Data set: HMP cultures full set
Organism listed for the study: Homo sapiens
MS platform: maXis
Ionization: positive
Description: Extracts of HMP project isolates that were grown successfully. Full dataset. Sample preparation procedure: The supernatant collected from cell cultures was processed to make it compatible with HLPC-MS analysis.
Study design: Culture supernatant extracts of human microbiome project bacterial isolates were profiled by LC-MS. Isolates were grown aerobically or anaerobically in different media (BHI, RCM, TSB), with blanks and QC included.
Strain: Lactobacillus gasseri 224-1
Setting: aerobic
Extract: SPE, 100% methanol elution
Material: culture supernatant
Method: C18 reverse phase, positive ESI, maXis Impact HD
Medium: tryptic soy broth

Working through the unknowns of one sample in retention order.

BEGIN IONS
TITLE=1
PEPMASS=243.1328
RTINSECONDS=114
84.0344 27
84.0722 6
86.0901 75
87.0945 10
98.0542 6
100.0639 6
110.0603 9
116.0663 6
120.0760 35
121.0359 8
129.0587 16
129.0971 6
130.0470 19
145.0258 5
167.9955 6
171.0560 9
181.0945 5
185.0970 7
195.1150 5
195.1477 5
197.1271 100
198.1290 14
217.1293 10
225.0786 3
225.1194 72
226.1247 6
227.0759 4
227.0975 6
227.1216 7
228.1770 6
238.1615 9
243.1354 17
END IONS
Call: The ion is C11H19N2O4+. This scan alone may not settle the call.

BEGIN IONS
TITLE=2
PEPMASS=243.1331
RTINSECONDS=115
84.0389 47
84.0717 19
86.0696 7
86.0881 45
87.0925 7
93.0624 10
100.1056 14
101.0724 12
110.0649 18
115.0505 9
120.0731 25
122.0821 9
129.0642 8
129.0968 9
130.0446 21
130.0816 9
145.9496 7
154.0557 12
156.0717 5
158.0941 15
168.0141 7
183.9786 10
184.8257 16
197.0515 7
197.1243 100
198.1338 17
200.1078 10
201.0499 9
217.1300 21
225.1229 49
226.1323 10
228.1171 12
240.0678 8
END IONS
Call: Best ion formula, uncertain: C11H19N2O4+. Some main peaks are unassigned, so the spectrum may be mixed.

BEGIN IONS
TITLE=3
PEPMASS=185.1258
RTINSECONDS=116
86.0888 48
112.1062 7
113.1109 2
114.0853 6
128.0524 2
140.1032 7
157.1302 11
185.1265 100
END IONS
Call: Losses from the precursor: CO to 157.1302, CH3NO to 140.1032. Formula: undetermined. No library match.

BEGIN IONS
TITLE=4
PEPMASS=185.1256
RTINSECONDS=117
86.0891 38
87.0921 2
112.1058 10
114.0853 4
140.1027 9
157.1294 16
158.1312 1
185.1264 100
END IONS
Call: Losses from the precursor: CO to 157.1294, CH3NO to 140.1027. Formula: undetermined. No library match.

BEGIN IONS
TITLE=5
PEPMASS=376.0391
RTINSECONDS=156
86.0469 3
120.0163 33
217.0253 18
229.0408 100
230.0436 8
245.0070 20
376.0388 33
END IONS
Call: Ranked ion formulas (unconfirmed): C16H11FN3O5S+ (score 0.42, explains 100%). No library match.

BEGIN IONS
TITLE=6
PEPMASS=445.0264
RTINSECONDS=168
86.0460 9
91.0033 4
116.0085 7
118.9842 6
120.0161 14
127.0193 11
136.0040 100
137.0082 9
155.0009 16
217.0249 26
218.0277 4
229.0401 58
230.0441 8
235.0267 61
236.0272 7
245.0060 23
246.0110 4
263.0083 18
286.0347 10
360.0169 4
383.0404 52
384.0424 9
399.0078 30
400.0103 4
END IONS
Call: Ranked ion formulas (unconfirmed): C18H13N4O6S2+ (score 0.09, explains 100%). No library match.

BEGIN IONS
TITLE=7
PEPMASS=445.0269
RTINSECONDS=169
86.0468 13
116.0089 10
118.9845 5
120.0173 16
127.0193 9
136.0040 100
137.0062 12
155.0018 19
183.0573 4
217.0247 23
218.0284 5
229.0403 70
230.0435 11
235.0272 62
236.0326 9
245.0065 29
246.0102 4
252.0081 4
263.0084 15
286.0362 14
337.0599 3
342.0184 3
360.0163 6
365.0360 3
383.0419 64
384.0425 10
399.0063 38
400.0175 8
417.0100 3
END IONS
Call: Ranked ion formulas (unconfirmed): C18H13N4O6S2+ (score 0.09, explains 100%). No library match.

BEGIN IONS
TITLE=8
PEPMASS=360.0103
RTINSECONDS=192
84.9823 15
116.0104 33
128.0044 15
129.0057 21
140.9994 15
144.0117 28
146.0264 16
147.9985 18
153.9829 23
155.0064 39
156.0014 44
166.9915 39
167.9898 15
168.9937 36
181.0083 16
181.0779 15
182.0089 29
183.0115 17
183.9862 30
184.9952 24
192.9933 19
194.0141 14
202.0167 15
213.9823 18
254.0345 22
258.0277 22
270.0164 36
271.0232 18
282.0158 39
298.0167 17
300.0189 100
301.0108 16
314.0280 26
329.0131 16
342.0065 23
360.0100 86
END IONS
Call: Ranked ion formulas (unconfirmed): C15H10N3O4S2+ (score 0.19, explains 91%). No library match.

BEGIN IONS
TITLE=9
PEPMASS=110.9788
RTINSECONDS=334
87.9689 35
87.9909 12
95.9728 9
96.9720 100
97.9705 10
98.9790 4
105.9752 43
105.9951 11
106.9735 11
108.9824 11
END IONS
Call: Likely inorganic or metal-containing ion. (p = 0.80)

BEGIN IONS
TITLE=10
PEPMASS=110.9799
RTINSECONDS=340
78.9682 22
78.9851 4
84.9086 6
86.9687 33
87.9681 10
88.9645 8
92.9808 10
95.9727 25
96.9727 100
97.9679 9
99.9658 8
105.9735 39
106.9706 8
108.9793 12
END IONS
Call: Likely inorganic or metal-containing ion. (p = 0.80)

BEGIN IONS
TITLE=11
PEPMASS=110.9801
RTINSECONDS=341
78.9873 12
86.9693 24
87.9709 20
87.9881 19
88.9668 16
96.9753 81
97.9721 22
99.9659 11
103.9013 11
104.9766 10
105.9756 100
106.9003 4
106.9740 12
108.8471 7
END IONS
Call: Likely inorganic or metal-containing ion. (p = 0.80)

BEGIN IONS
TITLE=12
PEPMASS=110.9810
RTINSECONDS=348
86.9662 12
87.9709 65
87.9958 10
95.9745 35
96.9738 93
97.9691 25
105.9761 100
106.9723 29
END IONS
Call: Likely inorganic or metal-containing ion. (p = 0.80)

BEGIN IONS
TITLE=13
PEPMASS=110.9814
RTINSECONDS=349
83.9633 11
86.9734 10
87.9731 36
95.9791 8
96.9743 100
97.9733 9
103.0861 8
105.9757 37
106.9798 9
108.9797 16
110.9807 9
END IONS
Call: Likely inorganic or metal-containing ion. (p = 0.80)

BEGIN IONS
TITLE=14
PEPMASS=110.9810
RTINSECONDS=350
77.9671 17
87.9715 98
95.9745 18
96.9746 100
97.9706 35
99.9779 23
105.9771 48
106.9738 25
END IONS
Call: Likely inorganic or metal-containing ion. (p = 0.80)

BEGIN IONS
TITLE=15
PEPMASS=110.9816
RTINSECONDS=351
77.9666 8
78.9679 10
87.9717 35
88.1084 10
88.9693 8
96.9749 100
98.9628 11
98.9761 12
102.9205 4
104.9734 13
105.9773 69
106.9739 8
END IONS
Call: Likely inorganic or metal-containing ion. (p = 0.80)

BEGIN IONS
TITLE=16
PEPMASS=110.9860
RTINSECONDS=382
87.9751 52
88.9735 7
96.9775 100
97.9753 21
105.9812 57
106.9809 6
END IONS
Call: Likely inorganic or metal-containing ion. (p = 0.80)
